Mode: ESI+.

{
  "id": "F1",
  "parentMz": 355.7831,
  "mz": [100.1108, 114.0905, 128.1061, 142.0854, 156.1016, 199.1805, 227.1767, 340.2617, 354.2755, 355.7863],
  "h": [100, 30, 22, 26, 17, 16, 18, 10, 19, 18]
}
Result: Low-mass fragments fit 100.1108 C6H14N+. Observed at 5.7 min.

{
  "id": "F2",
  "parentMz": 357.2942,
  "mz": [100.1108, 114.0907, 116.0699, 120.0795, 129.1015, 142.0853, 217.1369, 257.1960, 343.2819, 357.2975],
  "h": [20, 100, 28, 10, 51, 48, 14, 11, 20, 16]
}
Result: Low-mass fragments fit 116.0699 C5H10NO2+, 100.1108 C6H14N+. Observed at 5.4 min.

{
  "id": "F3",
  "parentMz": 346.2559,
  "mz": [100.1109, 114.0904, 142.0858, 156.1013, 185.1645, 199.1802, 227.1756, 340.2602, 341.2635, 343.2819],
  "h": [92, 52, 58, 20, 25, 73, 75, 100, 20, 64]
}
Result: Low-mass fragments fit 100.1109 C6H14N+. Observed at 5.6 min.

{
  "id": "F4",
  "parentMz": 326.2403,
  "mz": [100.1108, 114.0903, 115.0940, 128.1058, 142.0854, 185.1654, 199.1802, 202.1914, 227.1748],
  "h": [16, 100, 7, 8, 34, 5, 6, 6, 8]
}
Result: Low-mass fragments fit 100.1108 C6H14N+. Ranked ion formulas (unconfirmed): C17H32N3O3+ 0.24. Observed at 5.1 min.

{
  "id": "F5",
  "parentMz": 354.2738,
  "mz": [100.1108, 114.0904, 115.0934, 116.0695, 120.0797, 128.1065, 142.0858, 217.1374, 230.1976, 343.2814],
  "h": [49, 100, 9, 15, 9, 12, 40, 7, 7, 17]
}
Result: Low-mass fragments fit 116.0695 C5H10NO2+, 100.1108 C6H14N+. Observed at 5.3 min.

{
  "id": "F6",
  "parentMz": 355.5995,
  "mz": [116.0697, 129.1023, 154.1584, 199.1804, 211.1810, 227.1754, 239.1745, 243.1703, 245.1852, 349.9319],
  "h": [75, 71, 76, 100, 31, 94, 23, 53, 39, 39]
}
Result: Low-mass fragments fit 154.1584 C10H20N+, 116.0697 C5H10NO2+. Observed at 5.9 min.

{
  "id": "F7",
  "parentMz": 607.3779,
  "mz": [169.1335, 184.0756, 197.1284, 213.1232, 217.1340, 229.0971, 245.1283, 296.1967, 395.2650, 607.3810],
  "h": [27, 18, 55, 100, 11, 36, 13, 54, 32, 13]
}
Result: [M+H]+ of C30H50N6O7; a weak lead is CC(C)C(NC(=O)C1CCCN1)C(=O)NC(C(=O)NC(C(=O)N1CCCC1C(=O)N1CCCC1C(=O)O)C(C)C)C(C)C or something close to it. Likely class: Polypeptides. Observed at 4.8 min.
Annotated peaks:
- 607.3810: C30H51N6O7+ (precursor)
- 229.0971: C13H13N2O2+
- 217.1340: C13H17N2O+
- 213.1232: C10H17N2O3+
- 197.1284: C10H17N2O2+
- 184.0756: C12H10NO+
- 169.1335: C9H17N2O+
Chance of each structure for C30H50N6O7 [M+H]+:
- CC(C)C(NC(=O)C1CCCN1)C(=O)NC(C(=O)NC(C(=O)N1CCCC1C(=O)N1CCCC1C(=O)O)C(C)C)C(C)C: 0.19
- CC(C)C(N)C(=O)N1CCCC1C(=O)NC(C(=O)NC(C(=O)N1CCCC1C(=O)N1CCCC1C(=O)O)C(C)C)C(C)C (in silico): 0.04
- other: 0.77

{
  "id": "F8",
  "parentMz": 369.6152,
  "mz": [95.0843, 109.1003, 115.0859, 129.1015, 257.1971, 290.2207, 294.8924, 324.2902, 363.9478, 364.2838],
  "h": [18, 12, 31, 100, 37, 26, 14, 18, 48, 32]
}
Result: Low-mass fragments fit 115.0859 C5H11N2O+. Observed at 5.9 min.

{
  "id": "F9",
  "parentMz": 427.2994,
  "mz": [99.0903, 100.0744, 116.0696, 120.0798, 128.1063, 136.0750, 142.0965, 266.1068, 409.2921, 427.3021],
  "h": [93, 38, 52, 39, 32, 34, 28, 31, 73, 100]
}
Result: [M+H]+ of C20H38N6O4; a weak lead is leupeptin, CC(=O)NC(CC(C)C)C(=O)NC(CC(C)C)C(=O)NC(C=O)CCCNC(=N)N or something close to it. Likely class: Carboxylic acids and derivatives. Observed at 4.9 min.
Annotated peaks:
- 427.3021: C20H39N6O4+ (precursor)
- 409.2921: C20H37N6O3+ loss of H2O
- 142.0965: C6H12N3O+
- 136.0750: C8H10NO+
- 128.1063: C7H14NO+
- 120.0798: C8H10N+
- 116.0696: C5H10NO2+
- 100.0744: C5H10NO+
- 99.0903: C5H11N2+
Chance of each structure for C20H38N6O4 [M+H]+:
- leupeptin, CC(=O)NC(CC(C)C)C(=O)NC(CC(C)C)C(=O)NC(C=O)CCCNC(=N)N: 0.15
- CCC(C)C(NC(=O)C(CC(C)C)NC(C)=O)C(=O)NC1CCCN(C(=N)N)C1O: 0.04
- other: 0.81

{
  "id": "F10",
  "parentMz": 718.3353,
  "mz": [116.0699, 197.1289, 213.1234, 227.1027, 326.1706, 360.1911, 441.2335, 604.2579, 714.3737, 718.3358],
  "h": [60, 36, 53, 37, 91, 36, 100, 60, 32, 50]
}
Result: Low-mass fragments fit 116.0699 C5H10NO2+. Observed at 4.4 min.

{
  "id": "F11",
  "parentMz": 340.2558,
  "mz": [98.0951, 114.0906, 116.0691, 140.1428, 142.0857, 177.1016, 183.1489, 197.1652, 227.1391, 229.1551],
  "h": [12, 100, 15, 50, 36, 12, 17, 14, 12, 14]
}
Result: Low-mass fragments fit 140.1428 C9H18N+, 116.0691 C5H10NO2+, 98.0951 C6H12N+. Ranked ion formulas (unconfirmed): C18H34N3O3+ 0.32. Observed at 5.0 min.

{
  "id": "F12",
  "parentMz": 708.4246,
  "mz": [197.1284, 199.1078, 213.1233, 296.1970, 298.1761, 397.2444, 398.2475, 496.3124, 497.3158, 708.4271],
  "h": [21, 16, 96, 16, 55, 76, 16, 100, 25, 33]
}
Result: Likely CC(C)C(NC(=O)C(NC(=O)C1CCCN1C(=O)C(N)C(C)O)C(C)C)C(=O)NC(C(=O)N1CCCC1C(=O)N1CCCC1C(=O)O)C(C)C or a close isomer (C34H57N7O9, [M+H]+). Observed at 4.7 min.
Annotated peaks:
- 708.4271: C34H58N7O9+ (precursor)
- 213.1233: C10H17N2O3+
- 199.1078: C9H15N2O3+
- 197.1284: C10H17N2O2+
Chance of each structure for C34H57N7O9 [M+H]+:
- CC(C)C(NC(=O)C(NC(=O)C1CCCN1C(=O)C(N)C(C)O)C(C)C)C(=O)NC(C(=O)N1CCCC1C(=O)N1CCCC1C(=O)O)C(C)C: 0.79
- other: 0.21

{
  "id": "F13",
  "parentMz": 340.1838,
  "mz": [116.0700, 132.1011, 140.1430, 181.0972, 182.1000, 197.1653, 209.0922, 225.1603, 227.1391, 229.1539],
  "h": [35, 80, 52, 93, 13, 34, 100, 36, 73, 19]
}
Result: Ion formula probably C16H26N3O5+. A better scan would help confirm this. Observed at 4.3 min.
Annotated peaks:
- 229.1539: C11H21N2O3+
- 227.1391: C11H19N2O3+
- 225.1603: C12H21N2O2+
- 209.0922: C10H13N2O3+
- 197.1653: C11H21N2O+
- 181.0972: C9H13N2O2+
- 140.1430: C9H18N+
- 132.1011: C6H14NO2+
- 116.0700: C5H10NO2+

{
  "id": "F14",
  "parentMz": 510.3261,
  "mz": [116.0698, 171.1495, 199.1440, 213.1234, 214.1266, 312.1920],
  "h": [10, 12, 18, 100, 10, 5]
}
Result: Likely CC(C)C(N)C(=O)NC(C(=O)NC(C(=O)N1CCCC1C(=O)N1CCCC1C(=O)O)C(C)C)C(C)C or a close isomer (C25H43N5O6, [M+H]+). Likely class: Polypeptides. Observed at 4.3 min.
Annotated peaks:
- 312.1920: C15H26N3O4+
- 213.1234: C10H17N2O3+
- 199.1440: C10H19N2O2+
- 171.1495: C9H19N2O+
- 116.0698: C5H10NO2+
Chance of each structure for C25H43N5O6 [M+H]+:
- CC(C)C(N)C(=O)NC(C(=O)NC(C(=O)N1CCCC1C(=O)N1CCCC1C(=O)O)C(C)C)C(C)C: 0.78
- other: 0.22

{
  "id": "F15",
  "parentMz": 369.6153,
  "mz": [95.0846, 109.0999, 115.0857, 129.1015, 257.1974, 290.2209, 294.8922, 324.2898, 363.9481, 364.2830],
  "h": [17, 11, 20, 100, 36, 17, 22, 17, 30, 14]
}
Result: Low-mass fragments fit 115.0857 C5H11N2O+. Observed at 5.9 min.

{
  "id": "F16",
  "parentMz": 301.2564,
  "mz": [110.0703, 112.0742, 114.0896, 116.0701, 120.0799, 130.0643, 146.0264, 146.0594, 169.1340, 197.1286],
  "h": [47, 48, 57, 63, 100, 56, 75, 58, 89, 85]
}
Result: Low-mass fragments fit 116.0701 C5H10NO2+. Observed at 4.9 min.

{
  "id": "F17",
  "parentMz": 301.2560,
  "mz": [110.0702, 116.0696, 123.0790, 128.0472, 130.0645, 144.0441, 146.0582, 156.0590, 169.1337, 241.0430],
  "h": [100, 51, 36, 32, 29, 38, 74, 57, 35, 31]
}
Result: Low-mass fragments fit 116.0696 C5H10NO2+. Observed at 5.0 min.

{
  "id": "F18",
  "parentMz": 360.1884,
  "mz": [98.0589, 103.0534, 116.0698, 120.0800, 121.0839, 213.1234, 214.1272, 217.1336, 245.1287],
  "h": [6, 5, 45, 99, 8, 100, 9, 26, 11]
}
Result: Likely Phe-Pro-Pro, NC(Cc1ccccc1)C(=O)N1CCCC1C(=O)N1CCCC1C(=O)O or a close isomer (C19H25N3O4, [M+H]+). Likely class: Polypeptides. Observed at 4.4 min.
Annotated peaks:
- 245.1287: C14H17N2O2+
- 217.1336: C13H17N2O+
- 213.1234: C10H17N2O3+
- 120.0800: C8H10N+
- 116.0698: C5H10NO2+
- 103.0534: C8H7+
- 98.0589: C5H8NO+
Chance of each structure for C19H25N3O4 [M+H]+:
- Phe-Pro-Pro, NC(Cc1ccccc1)C(=O)N1CCCC1C(=O)N1CCCC1C(=O)O: 0.76
- other: 0.24

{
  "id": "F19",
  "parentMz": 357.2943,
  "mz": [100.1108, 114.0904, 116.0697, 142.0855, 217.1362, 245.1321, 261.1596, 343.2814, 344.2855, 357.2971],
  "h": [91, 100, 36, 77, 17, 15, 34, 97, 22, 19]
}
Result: Low-mass fragments fit 116.0697 C5H10NO2+, 100.1108 C6H14N+. Observed at 5.3 min.

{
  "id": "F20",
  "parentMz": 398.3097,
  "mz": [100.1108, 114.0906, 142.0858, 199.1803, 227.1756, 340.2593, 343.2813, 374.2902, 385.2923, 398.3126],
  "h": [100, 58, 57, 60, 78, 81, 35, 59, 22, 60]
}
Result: Low-mass fragments fit 100.1108 C6H14N+. Observed at 5.8 min.

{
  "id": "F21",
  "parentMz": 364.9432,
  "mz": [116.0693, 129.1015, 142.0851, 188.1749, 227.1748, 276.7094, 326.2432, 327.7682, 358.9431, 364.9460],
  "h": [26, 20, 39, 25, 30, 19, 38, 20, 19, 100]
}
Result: Low-mass fragments fit 116.0693 C5H10NO2+. Observed at 5.4 min.

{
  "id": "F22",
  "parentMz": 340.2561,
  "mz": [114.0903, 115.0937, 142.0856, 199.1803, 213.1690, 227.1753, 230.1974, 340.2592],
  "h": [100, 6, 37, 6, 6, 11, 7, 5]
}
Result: Ranked ion formulas (unconfirmed): C18H34N3O3+ 0.36. Observed at 5.2 min.

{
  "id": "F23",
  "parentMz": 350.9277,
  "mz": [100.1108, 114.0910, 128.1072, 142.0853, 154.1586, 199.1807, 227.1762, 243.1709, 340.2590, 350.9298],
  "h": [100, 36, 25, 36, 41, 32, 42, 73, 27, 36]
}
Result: Low-mass fragments fit 100.1108 C6H14N+. Observed at 5.8 min.

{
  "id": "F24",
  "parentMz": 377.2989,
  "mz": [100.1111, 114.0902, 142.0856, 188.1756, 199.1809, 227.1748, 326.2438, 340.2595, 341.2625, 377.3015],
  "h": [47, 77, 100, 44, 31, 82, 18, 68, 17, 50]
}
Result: Low-mass fragments fit 100.1111 C6H14N+. Observed at 5.7 min.

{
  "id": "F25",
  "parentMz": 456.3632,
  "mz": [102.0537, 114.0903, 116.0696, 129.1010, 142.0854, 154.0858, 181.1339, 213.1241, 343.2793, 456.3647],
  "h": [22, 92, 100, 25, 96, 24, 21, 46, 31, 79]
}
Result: Low-mass fragments fit 116.0696 C5H10NO2+, 102.0537 C4H8NO2+. Observed at 5.1 min.

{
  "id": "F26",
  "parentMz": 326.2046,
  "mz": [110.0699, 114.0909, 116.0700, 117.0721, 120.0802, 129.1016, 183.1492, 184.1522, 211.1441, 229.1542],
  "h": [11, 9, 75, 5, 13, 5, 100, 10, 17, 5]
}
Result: Ion C16H28N3O4+, likely [M+H]+ of C16H27N3O4; structure open. Observed at 4.5 min.
Annotated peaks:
- 229.1542: C11H21N2O3+ loss of C5H7NO
- 211.1441: C11H19N2O2+
- 183.1492: C10H19N2O+
- 120.0802: C8H10N+
- 116.0700: C5H10NO2+
- 114.0909: C6H12NO+
- 110.0699: C5H8N3+

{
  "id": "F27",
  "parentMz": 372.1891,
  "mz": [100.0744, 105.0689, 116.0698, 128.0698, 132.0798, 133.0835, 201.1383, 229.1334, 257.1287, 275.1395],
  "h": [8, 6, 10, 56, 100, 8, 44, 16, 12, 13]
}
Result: Ion formula probably C20H26N3O4+. Observed at 4.9 min.
Annotated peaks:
- 275.1395: C15H19N2O3+ loss of C5H7NO
- 257.1287: C15H17N2O2+
- 229.1334: C14H17N2O+
- 201.1383: C13H17N2+
- 132.0798: C9H10N+
- 128.0698: C6H10NO2+
- 116.0698: C5H10NO2+
- 105.0689: C8H9+
- 100.0744: C5H10NO+

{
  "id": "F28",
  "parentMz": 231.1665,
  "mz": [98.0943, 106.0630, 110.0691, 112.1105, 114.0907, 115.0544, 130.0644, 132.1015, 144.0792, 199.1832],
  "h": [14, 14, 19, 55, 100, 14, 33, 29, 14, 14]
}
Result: Low-mass fragments fit 112.1105 C7H14N+, 98.0943 C6H12N+. Ranked ion formulas (unconfirmed): C11H23N2O3+ 0.10. Observed at 4.5 min.

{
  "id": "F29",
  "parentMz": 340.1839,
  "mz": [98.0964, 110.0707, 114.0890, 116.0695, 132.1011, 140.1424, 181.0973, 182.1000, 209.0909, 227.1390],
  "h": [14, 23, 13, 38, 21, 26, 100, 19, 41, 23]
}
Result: Ion C16H26N3O5+, likely [M+H]+ of C16H25N3O5; structure open. A better scan would help confirm this. Observed at 4.4 min.
Annotated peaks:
- 227.1390: C11H19N2O3+
- 209.0909: C10H13N2O3+
- 181.0973: C9H13N2O2+
- 140.1424: C9H18N+
- 132.1011: C6H14NO2+
- 116.0695: C5H10NO2+
- 114.0890: C6H12NO+
- 110.0707: C5H8N3+
- 98.0964: C6H12N+

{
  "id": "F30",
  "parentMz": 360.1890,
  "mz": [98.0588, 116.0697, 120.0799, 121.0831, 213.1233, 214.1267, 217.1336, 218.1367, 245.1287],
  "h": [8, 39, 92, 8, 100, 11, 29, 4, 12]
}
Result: Likely Phe-Pro-Pro, NC(Cc1ccccc1)C(=O)N1CCCC1C(=O)N1CCCC1C(=O)O or a close isomer (C19H25N3O4, [M+H]+). Likely class: Polypeptides. Observed at 4.5 min.
Annotated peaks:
- 245.1287: C14H17N2O2+
- 217.1336: C13H17N2O+
- 213.1233: C10H17N2O3+
- 120.0799: C8H10N+
- 116.0697: C5H10NO2+
- 98.0588: C5H8NO+
Chance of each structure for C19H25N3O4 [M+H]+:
- Phe-Pro-Pro, NC(Cc1ccccc1)C(=O)N1CCCC1C(=O)N1CCCC1C(=O)O: 0.76
- other: 0.24

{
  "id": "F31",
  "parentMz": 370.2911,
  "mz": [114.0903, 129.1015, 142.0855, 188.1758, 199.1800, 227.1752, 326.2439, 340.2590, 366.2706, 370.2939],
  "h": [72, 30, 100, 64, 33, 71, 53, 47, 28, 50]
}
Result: Ion formula probably C21H40NO4+. Observed at 5.5 min.
Annotated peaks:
- 370.2939: C21H40NO4+ (precursor)
- 142.0855: C7H12NO2+
- 114.0903: C6H12NO+

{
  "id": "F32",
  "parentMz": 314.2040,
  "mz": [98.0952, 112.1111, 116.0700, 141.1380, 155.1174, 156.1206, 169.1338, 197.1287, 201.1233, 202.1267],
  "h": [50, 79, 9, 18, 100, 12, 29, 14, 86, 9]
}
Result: Ion C15H28N3O4+, likely [M+H]+ of C15H27N3O4; structure open. Likely class: Carboxylic acids and derivatives. Observed at 4.4 min.
Annotated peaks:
- 201.1233: C9H17N2O3+
- 197.1287: C10H17N2O2+
- 169.1338: C9H17N2O+
- 155.1174: C8H15N2O+
- 141.1380: C8H17N2+
- 116.0700: C5H10NO2+
- 112.1111: C7H14N+
- 98.0952: C6H12N+

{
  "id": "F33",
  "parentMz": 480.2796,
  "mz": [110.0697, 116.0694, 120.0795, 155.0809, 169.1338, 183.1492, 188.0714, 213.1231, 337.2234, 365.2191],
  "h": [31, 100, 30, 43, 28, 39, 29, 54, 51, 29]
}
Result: [M+H]+ of C23H37N5O6; a weak lead is CCC(C)C(NC(=O)C1CCCN1C(=O)CNC(=O)C1CCCN1)C(=O)N1CCCC1C(=O)O or something close to it. A better scan would help confirm this. Observed at 4.6 min.
Annotated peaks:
- 213.1231: C10H17N2O3+
- 188.0714: C11H10NO2+
- 183.1492: C10H19N2O+
- 169.1338: C9H17N2O+
- 155.0809: C7H11N2O2+
- 120.0795: C8H10N+
- 116.0694: C5H10NO2+
- 110.0697: C5H8N3+
Chance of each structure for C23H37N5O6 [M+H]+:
- CCC(C)C(NC(=O)C1CCCN1C(=O)CNC(=O)C1CCCN1)C(=O)N1CCCC1C(=O)O: 0.28
- CC(C)CC(NC(=O)C1CCCN1C(=O)CNC(=O)C1CCCN1)C(=O)N1CCCC1C(=O)O (in silico): 0.04
- other: 0.68

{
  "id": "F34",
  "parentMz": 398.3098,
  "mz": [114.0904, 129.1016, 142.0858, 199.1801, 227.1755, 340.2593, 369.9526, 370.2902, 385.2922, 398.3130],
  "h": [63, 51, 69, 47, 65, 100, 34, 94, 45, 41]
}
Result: No confident match or formula. Observed at 5.9 min.

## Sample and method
Sample origin: Photorhabdus or Xenorhabdus
Mass spectrometer: impact
Preparation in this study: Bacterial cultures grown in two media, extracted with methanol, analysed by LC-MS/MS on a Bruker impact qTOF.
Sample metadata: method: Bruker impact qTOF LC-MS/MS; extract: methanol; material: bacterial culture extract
Data set: PhotoXeno Thai screen
